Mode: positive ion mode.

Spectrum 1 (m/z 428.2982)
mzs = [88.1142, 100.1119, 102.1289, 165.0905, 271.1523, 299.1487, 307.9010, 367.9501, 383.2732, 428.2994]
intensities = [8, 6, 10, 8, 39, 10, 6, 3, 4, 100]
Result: By mass alone: 100.1119 C6H14N+. Retention time: 18.6 min.

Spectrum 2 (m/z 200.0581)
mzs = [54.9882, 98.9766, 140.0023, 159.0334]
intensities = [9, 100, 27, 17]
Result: Likely calcium adduct ion: CaC7H14NO3+. Confidence 0.58. Retention time: 18.6 min.

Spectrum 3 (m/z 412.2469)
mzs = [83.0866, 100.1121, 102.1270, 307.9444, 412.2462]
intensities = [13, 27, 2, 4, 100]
ann = ["", "C6H14N+", "C6H16N+", "", "C25H34NO4+ precursor"]
Result: Best ion formula, uncertain: C25H34NO4+. Confidence 0.64. Retention time: 18.6 min.

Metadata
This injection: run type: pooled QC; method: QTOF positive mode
Study: Metabolomics Workbench ST000777 - GNPS - Metabolic Adaptations to Chronic and Acute Exercise in Overweight Adults (ATX-Study) preliminary data
